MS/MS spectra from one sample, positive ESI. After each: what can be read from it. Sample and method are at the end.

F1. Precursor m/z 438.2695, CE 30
261.993 / 52.78; 239.150 / 100.00 [C13H21NO3+•]; 149.023 / 67.38 [C8H5O3+]; 133.087 / 61.91; 97.064 / 76.03 [C6H9O+]; 89.060 / 87.35 [C4H9O2+]; 88.112 / 54.39 [C5H14N+]
Annotation: Tentative composition C20H40NO9+. Another ion of the same compound would help confirm this. The spectrum may be mixed. RT = 4.7 min

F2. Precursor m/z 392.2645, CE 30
327.910 / 1.56; 285.736 / 1.17; 168.037 / 5.86; 167.034 / 11.00 [C8H7O4+]; 150.026 / 43.82; 149.023 / 100.00 [C8H5O3+]; 123.081 / 2.09; 113.060 / 2.13; 101.992 / 1.19; 99.044 / 1.48; 97.065 / 3.70; 88.112 / 4.56 [C5H14N+]; 72.089 / 3.71; 71.085 / 15.03 [C5H11+]; 58.073 / 2.31; 57.070 / 11.46 [C4H9+]
Annotation: Tentative composition C19H38NO7+. Another ion of the same compound would help confirm this. The spectrum may be mixed. RT = 4.7 min

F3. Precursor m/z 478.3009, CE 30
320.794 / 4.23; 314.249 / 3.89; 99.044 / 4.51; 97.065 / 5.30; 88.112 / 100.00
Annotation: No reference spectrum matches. Tentative formulas, best first: C23H44NO9+ (78% of fragment height). Under C23H44NO9+: fragments: 99.044 C5H7O2+, 97.065 C6H9O+. The spectrum may be mixed. RT = 4.7 min

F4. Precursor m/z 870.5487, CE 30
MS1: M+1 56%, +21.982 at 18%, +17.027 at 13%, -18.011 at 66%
870.558 / 1.64 [C46H81NO12P+ precursor]; 752.483 / 1.47; 185.076 / 1.63; 184.073 / 100.00 [C5H15NO4P+]; 125.000 / 2.70; 104.107 / 1.44
Annotation: Tentative composition C46H81NO12P+. RT = 4.7 min.
Ranked candidates for C46H81NO12P [M+H]+: CCCCCC(O)C=CC1C(=O)CC(O)C1CCCCCCC(=O)OCC(COP(=O)(O)OCC[N+](C)(C)C)OC(=O)CCCCCCCCc1oc(CCC)c(C)c1C 6% | CCCCCC(O)C=CC1C(=O)CC(O)C1CCCCCCC(=O)OC(COC(=O)CCCCCCCCc1oc(CCC)c(C)c1C)COP(=O)(O)OCC[N+](C)(C)C 6% | none of these 88%

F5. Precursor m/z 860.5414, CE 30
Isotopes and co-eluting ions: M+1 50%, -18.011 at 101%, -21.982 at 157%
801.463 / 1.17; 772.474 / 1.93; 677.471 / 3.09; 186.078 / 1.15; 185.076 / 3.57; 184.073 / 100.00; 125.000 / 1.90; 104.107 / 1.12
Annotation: Tentative composition C46H80NNaO10P+. Another ion of the same compound would help confirm this. RT = 4.7 min

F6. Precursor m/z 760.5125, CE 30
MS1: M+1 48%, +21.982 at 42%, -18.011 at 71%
601.485 / 5.35; 556.006 / 3.18; 184.073 / 100.00 [C5H15NO4P+]; 86.096 / 4.65 [C5H12N+]
Annotation: Tentatively the lipid PS 34:2 (C40H74NO10P, [M+H]+). RT = 4.7 min

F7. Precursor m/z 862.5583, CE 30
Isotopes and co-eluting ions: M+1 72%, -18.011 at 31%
774.473 / 1.17; 679.472 / 1.02; 186.077 / 1.03; 185.076 / 4.48; 184.073 / 100.00 [C5H15NO4P+]; 124.999 / 2.87; 104.107 / 1.18
Annotation: Tentative composition C48H81NO10P+. Class: Glycerophospholipids. RT = 4.7 min.
Ranked candidates for C48H80NO10P [M+H]+: CCCCCC=CCC=CCC=CC=CC(=O)CCCC(=O)OC(COC(=O)CCCCCCCCc1oc(CCCCC)c(C)c1C)COP(=O)([O-])OCC[N+](C)(C)C 4% | CCCCCC=CCC=CCC=CC=CC(=O)CCCC(=O)OC(COC(=O)CCCCCCCCCCc1oc(CCC)c(C)c1C)COP(=O)([O-])OCC[N+](C)(C)C 4% | CCC=CC(O)CC=CC=CCC=CCC=CCCCC(=O)OC(COC(=O)CCCCCCCCc1oc(CCCCC)c(C)c1C)COP(=O)([O-])OCC[N+](C)(C)C 3% | CCCCCC=CCC=CCC=CC=CC(=O)CCCC(=O)OCC(COP(=O)([O-])OCC[N+](C)(C)C)OC(=O)CCCCCCCCc1oc(CCCCC)c(C)c1C 3% | none of these 86%

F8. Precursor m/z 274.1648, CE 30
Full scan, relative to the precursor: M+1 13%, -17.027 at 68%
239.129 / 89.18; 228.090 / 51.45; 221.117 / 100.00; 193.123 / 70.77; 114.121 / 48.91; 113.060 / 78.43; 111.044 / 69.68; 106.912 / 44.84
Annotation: Ion C13H24NO5+, likely [M+NH4]+ of C13H20O5; structure open. RT = 4.7 min

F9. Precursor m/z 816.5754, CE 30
633.453 / 2.14; 285.181 / 1.48; 202.109 / 1.35; 185.077 / 2.44; 184.073 / 100.00 [C5H15NO4P+]; 125.000 / 1.88; 123.117 / 1.60; 104.107 / 1.40; 86.096 / 2.73
Annotation: Probably PC 36:3;O2, C44H82NO10P, as [M+H]+. The spectrum may be mixed. RT = 4.7 min

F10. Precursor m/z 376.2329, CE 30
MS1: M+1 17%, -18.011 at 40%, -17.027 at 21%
335.041 / 41.06; 274.122 / 41.02; 166.970 / 40.72; 113.059 / 59.72 [C6H9O2+]; 101.059 / 87.65 [C5H9O2+]; 99.044 / 78.08 [C5H7O2+]; 88.112 / 100.00 [C5H14N+]
Annotation: Tentative composition C18H34NO7+. A better scan would help confirm this. RT = 4.7 min

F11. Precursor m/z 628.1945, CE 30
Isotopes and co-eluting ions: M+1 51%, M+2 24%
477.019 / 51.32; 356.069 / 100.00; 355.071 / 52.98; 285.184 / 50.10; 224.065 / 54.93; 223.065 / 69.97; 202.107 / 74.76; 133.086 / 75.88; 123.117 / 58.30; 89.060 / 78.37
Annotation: Likely siloxane background ion. A better scan would help confirm this. RT = 4.7 min

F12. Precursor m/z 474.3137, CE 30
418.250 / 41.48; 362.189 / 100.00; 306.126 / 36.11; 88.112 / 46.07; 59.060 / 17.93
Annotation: Tentative composition C28H45NO3P+. A better scan would help confirm this. The spectrum may be mixed. RT = 4.7 min

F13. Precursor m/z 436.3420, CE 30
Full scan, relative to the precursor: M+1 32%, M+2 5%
184.072 / 1.31; 167.034 / 22.57 [C8H7O4+]; 150.026 / 1.49; 149.023 / 100.00 [C8H5O3+]; 123.117 / 1.29; 123.080 / 2.46; 115.075 / 1.58; 113.132 / 2.48; 113.060 / 2.17; 109.101 / 1.53; 101.059 / 1.60; 99.044 / 4.48 [C5H7O2+]; 97.065 / 3.78; 95.085 / 1.32; 74.096 / 2.87; 71.085 / 15.53 [C5H11+]; 59.060 / 2.67; 57.070 / 9.89 [C4H9+]
Annotation: Ion C26H46NO4+, likely [M+NH4]+ of C26H42O4; structure open. RT = 4.7 min.
Ranked candidates for C26H42O4 [M+NH4]+: Dinonyl phthalate, CCCCCCCCCOC(=O)c1ccccc1C(=O)OCCCCCCCCC 11% | Octyl decyl phthalate, CCCCCCCCCCOC(=O)c1ccccc1C(=O)OCCCCCCCC 5% | 1-O-heptyl 2-O-undecyl benzene-1,2-dicarboxylate, CCCCCCCCCCCOC(=O)c1ccccc1C(=O)OCCCCCCC 4% | bis(2-ethylheptyl) benzene-1,2-dicarboxylate, CCCCCC(CC)COC(=O)c1ccccc1C(=O)OCC(CC)CCCCC 3% | none of these 77%

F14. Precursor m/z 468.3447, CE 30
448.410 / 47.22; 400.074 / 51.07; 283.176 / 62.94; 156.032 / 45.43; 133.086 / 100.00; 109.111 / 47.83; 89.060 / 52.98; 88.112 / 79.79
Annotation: Tentative composition C23H51NO6P+. A better scan would help confirm this. Some main peaks are unassigned, so the spectrum may be mixed. The spectrum may be mixed. RT = 4.7 min

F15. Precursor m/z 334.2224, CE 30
317.944 / 34.06; 115.075 / 54.64 [C6H11O2+]; 113.059 / 72.31 [C6H9O2+]; 101.060 / 61.04 [C5H9O2+]; 97.064 / 100.00 [C6H9O+]; 61.962 / 32.64
Annotation: Tentative composition C16H32NO6+. The spectrum may be mixed. RT = 4.7 min

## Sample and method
MS platform: Thermo Orbitrap ID-X Tribrid
Study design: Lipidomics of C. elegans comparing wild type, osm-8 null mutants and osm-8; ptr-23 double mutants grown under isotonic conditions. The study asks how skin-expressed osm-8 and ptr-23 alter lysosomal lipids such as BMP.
Method: positive mode lipidomics, C18
Run type: pooled QC
Sample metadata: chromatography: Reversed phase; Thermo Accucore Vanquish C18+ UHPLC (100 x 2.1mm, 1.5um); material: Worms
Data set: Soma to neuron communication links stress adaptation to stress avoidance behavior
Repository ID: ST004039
